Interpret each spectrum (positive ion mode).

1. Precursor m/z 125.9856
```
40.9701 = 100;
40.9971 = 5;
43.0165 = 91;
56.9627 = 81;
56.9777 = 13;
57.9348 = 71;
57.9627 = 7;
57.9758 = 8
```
Reads as inorganic or metal-containing ion. This scan alone may not settle the call. Retention 12.5 min.

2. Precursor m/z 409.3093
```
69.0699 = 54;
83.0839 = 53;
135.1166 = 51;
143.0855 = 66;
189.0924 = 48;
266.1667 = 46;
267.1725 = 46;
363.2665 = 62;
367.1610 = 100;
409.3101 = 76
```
Ion formula probably C28H41O2+. Retention 12.6 min.

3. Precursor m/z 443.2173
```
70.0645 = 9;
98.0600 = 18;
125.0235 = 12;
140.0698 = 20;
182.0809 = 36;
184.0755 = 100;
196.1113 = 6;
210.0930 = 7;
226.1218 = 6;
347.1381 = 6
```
Low-mass fragments fit 125.0235 C6H5O3+, 98.0600 C5H8NO+, 70.0645 C4H8N+. Retention 12.6 min.

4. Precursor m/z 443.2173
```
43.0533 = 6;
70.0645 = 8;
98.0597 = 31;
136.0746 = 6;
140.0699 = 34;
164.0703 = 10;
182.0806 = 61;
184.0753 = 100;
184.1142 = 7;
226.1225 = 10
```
Candidate ion formulas, none certain: C24H31N2O6+ (score 0.68, explains 89%). The first would be C24H30N2O6 as [M+H]+. If C24H31N2O6+: peaks explained: 226.1225 C15H16NO+, 184.0753 C12H10NO+, 182.0806 C9H12NO3+, 164.0703 C9H10NO2+, 140.0699 C7H10NO2+, 136.0746 C8H10NO+, 98.0597 C5H8NO+, 70.0645 C4H8N+, 43.0533 C3H7+. Retention 12.6 min.

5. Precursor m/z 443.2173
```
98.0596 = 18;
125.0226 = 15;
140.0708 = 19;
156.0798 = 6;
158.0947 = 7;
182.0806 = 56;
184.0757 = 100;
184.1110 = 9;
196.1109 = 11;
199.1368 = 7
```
Low-mass fragments fit 156.0798 C11H10N+, 140.0708 C7H10NO2+, 98.0596 C5H8NO+. Retention 12.6 min.

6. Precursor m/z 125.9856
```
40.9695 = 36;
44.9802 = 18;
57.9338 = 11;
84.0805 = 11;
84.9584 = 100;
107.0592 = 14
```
Reads as inorganic or metal-containing ion. This scan alone may not settle the call. Retention 12.6 min.

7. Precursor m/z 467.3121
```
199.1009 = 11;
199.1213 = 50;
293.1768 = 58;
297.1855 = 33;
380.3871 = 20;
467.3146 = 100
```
Ion formula probably C28H44NaO4+. Another ion of the same compound would help confirm this. Retention 12.6 min.

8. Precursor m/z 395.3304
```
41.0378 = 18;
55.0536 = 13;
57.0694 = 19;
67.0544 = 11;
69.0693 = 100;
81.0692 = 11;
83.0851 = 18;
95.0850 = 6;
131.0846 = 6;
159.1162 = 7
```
Likely formula C28H42O ([M+H]+, ion C28H43O+). Retention 12.7 min.
Candidates, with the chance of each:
CC(C)C(C)C=CC(C)C1CC=C2C3=C(CCC21C)C1(C)CCC(O)CC1=CC3 as [M+H]+, p=0.30
Cc1c2c(cc3c1CCC1(C)C3CCC1C(C)C=CC(C)C(C)C)CC(O)CC2 as [M+H]+, p=0.08
Cerevisterol, CC(C)C(C)C=CC(C)C1CCC2C3=CC(O)C4(O)CC(O)CCC4(C)C3CCC21C as [M+H-2H2O]+, p=0.05
not listed, p=0.57
Fragment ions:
41.0378 C3H5+
55.0536 C4H7+
57.0694 C4H9+
67.0544 C5H7+
69.0693 C5H9+
81.0692 C6H9+
83.0851 C6H11+
95.0850 C7H11+
131.0846 C10H11+
159.1162 C12H15+

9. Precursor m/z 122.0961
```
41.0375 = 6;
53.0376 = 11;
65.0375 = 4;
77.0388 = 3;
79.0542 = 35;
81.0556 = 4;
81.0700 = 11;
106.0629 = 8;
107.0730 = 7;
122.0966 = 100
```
Ion formula C8H12N+; adduct and structure open. Class: Pyridines and derivatives. This scan alone may not settle the call. Retention 12.8 min.
Fragment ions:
41.0375 C3H5+ (C5H7N lost)
53.0376 C4H5+ (C4H7N lost)
65.0375 C5H5+ (C3H7N lost)
77.0388 C6H5+ (C2H7N lost)
79.0542 C6H7+ (C2H5N lost)
81.0700 C6H9+ (C2H3N lost)
107.0730 C7H9N+•
122.0966 C8H12N+ (precursor)

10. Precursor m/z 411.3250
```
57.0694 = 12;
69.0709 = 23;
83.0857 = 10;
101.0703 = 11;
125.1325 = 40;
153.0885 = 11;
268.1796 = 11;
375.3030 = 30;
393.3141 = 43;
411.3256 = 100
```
Ion formula C28H43O2+; adduct and structure open. Retention 12.9 min.

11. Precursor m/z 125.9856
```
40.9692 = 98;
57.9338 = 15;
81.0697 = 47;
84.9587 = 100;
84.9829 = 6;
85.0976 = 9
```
Reads as inorganic or metal-containing ion. This scan alone may not settle the call. Retention 12.9 min.

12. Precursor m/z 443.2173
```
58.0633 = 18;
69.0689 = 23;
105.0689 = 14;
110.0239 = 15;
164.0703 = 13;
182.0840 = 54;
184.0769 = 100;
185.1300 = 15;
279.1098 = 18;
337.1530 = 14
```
Low-mass fragments fit 110.0239 C5H4NO2+, 105.0689 C8H9+. Retention 12.9 min.

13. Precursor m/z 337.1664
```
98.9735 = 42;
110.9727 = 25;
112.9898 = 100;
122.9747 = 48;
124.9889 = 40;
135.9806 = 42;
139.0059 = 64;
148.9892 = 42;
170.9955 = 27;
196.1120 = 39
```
No annotation. Retention 12.9 min.

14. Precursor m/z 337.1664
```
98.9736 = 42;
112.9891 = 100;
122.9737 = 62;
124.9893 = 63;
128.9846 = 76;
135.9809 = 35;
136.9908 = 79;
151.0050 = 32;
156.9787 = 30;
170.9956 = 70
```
No annotation. Retention 12.9 min.

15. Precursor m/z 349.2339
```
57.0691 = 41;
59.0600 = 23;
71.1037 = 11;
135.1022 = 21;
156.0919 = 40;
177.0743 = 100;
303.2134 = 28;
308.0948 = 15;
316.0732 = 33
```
Ion formula probably C19H34NaO4+. Another ion of the same compound would help confirm this. Some main peaks are unassigned, so the spectrum may be mixed. Retention 13.0 min.

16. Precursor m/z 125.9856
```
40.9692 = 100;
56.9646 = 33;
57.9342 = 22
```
Reads as inorganic or metal-containing ion. Retention 13.0 min.

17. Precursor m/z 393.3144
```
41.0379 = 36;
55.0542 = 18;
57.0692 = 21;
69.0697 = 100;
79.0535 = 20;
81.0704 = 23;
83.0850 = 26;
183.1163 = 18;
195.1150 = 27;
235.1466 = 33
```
Ion formula probably C28H41O+. Retention 13.0 min.
Fragment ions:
41.0379 C3H5+
55.0542 C4H7+
57.0692 C4H9+
69.0697 C5H9+
79.0535 C6H7+
81.0704 C6H9+
83.0850 C6H11+
183.1163 C14H15+
235.1466 C18H19+ (C10H22O lost)

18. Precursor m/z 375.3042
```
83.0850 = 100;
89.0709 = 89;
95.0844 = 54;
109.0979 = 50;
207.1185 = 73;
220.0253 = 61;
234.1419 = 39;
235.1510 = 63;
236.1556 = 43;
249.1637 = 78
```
Ion formula C28H39+; adduct and structure open. Another ion of the same compound would help confirm this. Retention 13.0 min.

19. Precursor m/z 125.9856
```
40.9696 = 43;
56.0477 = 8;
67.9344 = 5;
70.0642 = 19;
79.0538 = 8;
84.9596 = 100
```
Reads as inorganic or metal-containing ion. Retention 13.1 min.

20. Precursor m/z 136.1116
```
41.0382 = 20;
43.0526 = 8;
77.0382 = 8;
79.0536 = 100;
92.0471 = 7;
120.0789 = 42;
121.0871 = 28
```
Ion formula C9H14N+; adduct and structure open. This scan alone may not settle the call. Retention 13.1 min.
Fragment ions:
41.0382 C3H5+ (C6H9N lost)
77.0382 C6H5+ (C3H9N lost)
79.0536 C6H7+ (C3H7N lost)

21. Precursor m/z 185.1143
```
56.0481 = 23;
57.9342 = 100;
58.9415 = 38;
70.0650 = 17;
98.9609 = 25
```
Reads as inorganic or metal-containing ion. Retention 13.1 min.

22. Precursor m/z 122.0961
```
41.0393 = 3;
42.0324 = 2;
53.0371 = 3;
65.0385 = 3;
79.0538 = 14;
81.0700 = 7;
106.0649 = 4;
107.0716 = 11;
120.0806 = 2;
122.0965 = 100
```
Ion formula C8H12N+; adduct and structure open. Class: Pyridines and derivatives. This scan alone may not settle the call. Retention 13.1 min.
Fragment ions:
41.0393 C3H5+ (C5H7N lost)
65.0385 C5H5+ (C3H7N lost)
79.0538 C6H7+ (C2H5N lost)
81.0700 C6H9+ (C2H3N lost)
106.0649 C7H8N+ (CH4 lost)
122.0965 C8H12N+ (precursor)

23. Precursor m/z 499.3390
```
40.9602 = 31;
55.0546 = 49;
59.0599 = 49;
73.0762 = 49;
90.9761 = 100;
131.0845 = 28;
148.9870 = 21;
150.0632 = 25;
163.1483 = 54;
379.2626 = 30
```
Ion formula probably C31H47O5+. This scan alone may not settle the call. Some main peaks are unassigned, so the spectrum may be mixed. Retention 13.2 min.

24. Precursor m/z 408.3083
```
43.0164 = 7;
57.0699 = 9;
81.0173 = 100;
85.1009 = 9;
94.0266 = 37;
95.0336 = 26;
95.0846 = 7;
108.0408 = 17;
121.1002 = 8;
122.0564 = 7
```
Low-mass fragments fit 121.1002 C9H13+, 95.0846 C7H11+, 85.1009 C6H13+, 57.0699 C4H9+. Retention 13.2 min.

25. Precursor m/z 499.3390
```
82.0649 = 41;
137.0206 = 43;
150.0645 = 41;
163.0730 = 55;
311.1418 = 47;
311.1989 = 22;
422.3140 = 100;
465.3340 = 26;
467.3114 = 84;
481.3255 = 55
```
Ion formula probably C31H47O5+. This scan alone may not settle the call. Retention 13.2 min.

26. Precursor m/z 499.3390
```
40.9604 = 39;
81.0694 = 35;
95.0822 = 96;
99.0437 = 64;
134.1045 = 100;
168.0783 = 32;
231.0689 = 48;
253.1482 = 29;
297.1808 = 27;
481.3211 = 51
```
Ion formula probably C31H47O5+. This scan alone may not settle the call. Some main peaks are unassigned, so the spectrum may be mixed. Retention 13.2 min.

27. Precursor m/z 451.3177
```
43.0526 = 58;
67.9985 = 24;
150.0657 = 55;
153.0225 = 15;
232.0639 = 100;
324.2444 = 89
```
Ion formula C28H44NaO3+; adduct and structure open. Another ion of the same compound would help confirm this. Some main peaks are unassigned, so the spectrum may be mixed. Retention 13.2 min.

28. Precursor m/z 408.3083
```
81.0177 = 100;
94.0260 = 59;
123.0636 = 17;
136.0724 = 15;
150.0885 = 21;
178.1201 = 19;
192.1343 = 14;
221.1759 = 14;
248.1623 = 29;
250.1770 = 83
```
Unknown. Retention 13.2 min.

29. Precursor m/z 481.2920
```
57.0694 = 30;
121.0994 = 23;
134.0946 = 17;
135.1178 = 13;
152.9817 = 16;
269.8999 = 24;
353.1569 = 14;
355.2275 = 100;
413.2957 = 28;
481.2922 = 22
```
Ion formula probably C28H42NaO5+. This scan alone may not settle the call. Retention 13.3 min.

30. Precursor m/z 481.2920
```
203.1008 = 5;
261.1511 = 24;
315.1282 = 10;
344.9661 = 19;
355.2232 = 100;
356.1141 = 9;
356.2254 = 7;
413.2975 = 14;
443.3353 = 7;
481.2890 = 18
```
Likely formula C28H42O5 ([M+Na]+, ion C28H42NaO5+). This scan alone may not settle the call. Retention 13.3 min.
Candidates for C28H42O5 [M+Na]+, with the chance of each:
Chaxine B, CC(C)C(C)C=CC(C)C1CCC2C(=CC(=O)OC3(C)CCC(O)CC3=O)C(=O)CCC21C, p=0.29
not listed, p=0.71
Fragment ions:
355.2232 C21H32NaO3+ (C7H10O2 lost)
481.2890 C28H42NaO5+ (precursor)

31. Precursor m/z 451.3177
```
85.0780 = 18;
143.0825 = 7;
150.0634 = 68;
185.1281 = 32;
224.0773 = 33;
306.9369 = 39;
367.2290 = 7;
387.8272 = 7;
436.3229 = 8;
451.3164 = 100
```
Ion formula C28H44NaO3+; adduct and structure open. Another ion of the same compound would help confirm this. Some main peaks are unassigned, so the spectrum may be mixed. Retention 13.3 min.

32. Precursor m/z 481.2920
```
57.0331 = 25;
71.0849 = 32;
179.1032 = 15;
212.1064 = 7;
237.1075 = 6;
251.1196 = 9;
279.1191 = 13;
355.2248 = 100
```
Likely formula C28H42O5 ([M+Na]+, ion C28H42NaO5+). This scan alone may not settle the call. Retention 13.3 min.
Candidates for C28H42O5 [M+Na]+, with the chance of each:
Chaxine B, CC(C)C(C)C=CC(C)C1CCC2C(=CC(=O)OC3(C)CCC(O)CC3=O)C(=O)CCC21C, p=0.29
not listed, p=0.71
Fragment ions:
57.0331 C3H5O+
71.0849 C5H11+
179.1032 C9H16NaO2+
279.1191 C13H20NaO5+

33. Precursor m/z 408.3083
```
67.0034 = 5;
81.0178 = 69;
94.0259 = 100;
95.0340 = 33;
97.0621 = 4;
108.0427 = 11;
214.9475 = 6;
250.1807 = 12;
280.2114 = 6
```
Candidate ion formulas, none certain: C24H42NO4+ (score 0.35, explains 48%). Retention 13.4 min.

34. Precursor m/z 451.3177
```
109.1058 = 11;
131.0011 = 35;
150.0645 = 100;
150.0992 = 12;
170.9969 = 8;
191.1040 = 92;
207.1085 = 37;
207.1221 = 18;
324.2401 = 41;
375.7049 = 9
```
[M+Na]+ of C28H44O3; best candidate, uncertain: Ergosterol peroxide, CC(C)C(C)C=CC(C)C1CCC2C1(C)CCC1C23C=CC2(CC(O)CCC12C)OO3. Another ion of the same compound would help confirm this. Retention 13.4 min.
Fragment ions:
191.1040 C10H16NaO2+
324.2401 C21H33NaO+•

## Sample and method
Species: Aspergillus section Flavi
Mass spectrometer: Agilent Quadrupole Time-of-Flight LC/MS
Run details: medium: Czapek yeast agar (CYA); time: 7 days; extract: isopropanol:ethyl acetate (1:3) with 1% formic acid; material: agar culture plugs
Project: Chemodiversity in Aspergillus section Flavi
